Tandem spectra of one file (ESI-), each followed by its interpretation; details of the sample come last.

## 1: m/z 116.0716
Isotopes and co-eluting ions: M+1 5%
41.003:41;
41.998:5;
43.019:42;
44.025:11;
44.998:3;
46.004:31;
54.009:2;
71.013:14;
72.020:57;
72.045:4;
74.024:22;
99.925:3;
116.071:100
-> Ion C5H10NO2-, likely [M-H]- of C5H11NO2; structure open. Confidence 0.98. Elutes at 431 s. Energy setting: 35.
Peak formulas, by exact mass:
  116.071: precursor
  74.024: C2H4NO2- (C3H6 lost)
  72.045: C3H6NO- (C2H4O lost)
  71.013: C3H3O2- (C2H7N lost)
  44.998: CHO2- (C4H9N lost)
  43.019: C2H3O- (C3H7NO lost)
  41.998: CNO- (C4H10O lost)
  41.003: C2HO- (C3H9NO lost)

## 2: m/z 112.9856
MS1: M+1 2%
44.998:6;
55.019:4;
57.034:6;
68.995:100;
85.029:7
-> Likely Trifluoroacetic acid, O=C(O)C(F)(F)F (C2HF3O2, [M-H]-). Class: Carboxylic acids and derivatives. A better scan would help confirm this. Confidence 0.78. Elutes at 431 s. Energy setting: 35.
Structure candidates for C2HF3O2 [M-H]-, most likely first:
  Trifluoroacetic acid, O=C(O)C(F)(F)F, p=0.78
  none of these, p=0.22
Peak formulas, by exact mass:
  68.995: CF3- (CO2 lost)

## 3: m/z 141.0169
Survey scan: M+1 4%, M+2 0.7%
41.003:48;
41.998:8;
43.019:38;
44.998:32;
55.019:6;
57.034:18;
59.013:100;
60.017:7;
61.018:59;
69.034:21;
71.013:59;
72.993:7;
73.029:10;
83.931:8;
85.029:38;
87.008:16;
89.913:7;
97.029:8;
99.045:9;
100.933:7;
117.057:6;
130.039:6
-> Small ions: 97.029 C5H5O2-, 87.008 C3H3O3-, 85.029 C4H5O2-, 73.029 C3H5O2-, 72.993 C2HO3-, 71.013 C3H3O2-, 69.034 C4H5O-, 59.013 C2H3O2-, 57.034 C3H5O-, 55.019 C3H3O-, 43.019 C2H3O-, 41.003 C2HO-. Elutes at 432 s. Energy setting: 35.

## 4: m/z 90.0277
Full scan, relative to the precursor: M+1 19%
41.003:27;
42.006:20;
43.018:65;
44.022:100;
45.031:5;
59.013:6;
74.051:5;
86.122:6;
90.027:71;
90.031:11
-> Ion formula C3H5O3-; adduct and structure open. The selected precursor is its M+1 isotope peak. Elutes at 432 s. Energy setting: 35.

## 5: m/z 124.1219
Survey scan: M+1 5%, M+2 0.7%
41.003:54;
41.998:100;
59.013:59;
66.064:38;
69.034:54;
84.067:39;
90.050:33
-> Reads as inorganic or metal-containing ion. A better scan would help confirm this. Confidence 0.78. Elutes at 432 s. Energy setting: 35.

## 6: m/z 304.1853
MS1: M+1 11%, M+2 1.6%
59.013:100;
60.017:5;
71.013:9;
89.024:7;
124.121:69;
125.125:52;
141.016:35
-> Losses from the precursor: C6H12O6 to 124.121. Small ions: 89.024 C3H5O3-, 71.013 C3H3O2-, 59.013 C2H3O2-. Elutes at 434 s. Energy setting: 35.

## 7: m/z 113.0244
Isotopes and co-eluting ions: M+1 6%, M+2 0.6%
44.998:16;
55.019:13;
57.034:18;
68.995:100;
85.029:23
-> Ion C5H5O3-, likely [M-H]- of C5H6O3; structure open. Much of the strong signal is not assigned to this ion. Elutes at 435 s. Energy setting: 35.

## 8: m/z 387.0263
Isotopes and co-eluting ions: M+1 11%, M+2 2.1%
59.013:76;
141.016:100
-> Reads as salt cluster ion (C10H15O10Na4-). Confidence 0.86. Elutes at 436 s. Energy setting: 35.

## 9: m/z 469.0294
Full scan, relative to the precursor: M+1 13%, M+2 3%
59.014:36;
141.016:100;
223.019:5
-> Reads as salt cluster ion (C12H18O12Na5-). Confidence 0.92. Elutes at 436 s. Energy setting: 35.

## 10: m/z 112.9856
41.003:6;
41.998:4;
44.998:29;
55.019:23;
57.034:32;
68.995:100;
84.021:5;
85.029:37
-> Likely Trifluoroacetic acid, O=C(O)C(F)(F)F (C2HF3O2, [M-H]-). Much of the strong signal is not assigned to this ion. The spectrum may be mixed. Elutes at 437 s. Energy setting: 35.

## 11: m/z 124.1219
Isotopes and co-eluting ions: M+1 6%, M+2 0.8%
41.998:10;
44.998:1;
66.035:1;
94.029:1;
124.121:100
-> Reads as inorganic or metal-containing ion. A better scan would help confirm this. Confidence 0.78. Elutes at 437 s. Energy setting: 35.

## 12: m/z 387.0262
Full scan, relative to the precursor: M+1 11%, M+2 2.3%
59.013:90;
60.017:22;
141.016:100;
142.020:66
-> Reads as salt cluster ion (C10H15O10Na4-). Confidence 0.86. Elutes at 437 s. Energy setting: 35.

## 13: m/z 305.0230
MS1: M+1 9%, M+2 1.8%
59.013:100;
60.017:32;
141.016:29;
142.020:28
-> Reads as salt cluster ion (C8H12O8Na3-). Confidence 0.96. Elutes at 437 s. Energy setting: 35.

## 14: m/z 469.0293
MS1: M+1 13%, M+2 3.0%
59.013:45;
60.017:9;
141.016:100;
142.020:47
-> Reads as salt cluster ion (C12H18O12Na5-). Confidence 0.61. Elutes at 437 s. Energy setting: 35.

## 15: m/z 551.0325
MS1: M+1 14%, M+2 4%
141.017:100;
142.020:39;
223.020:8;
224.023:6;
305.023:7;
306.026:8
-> Reads as salt cluster ion (C14H21O14Na6-). Confidence 0.70. Elutes at 438 s. Energy setting: 35.

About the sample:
Species: Homo sapiens
Mass spectrometer: Thermo Orbitrap Fusion Lumos Tribrid
Material: bone marrow serum
Clinical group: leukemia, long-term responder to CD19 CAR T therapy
Time: day 28 after CAR T infusion
Treatment: CD19 CAR T cell therapy
Method: HILIC negative
Sample metadata: sample source: Bone marrow serum
Project: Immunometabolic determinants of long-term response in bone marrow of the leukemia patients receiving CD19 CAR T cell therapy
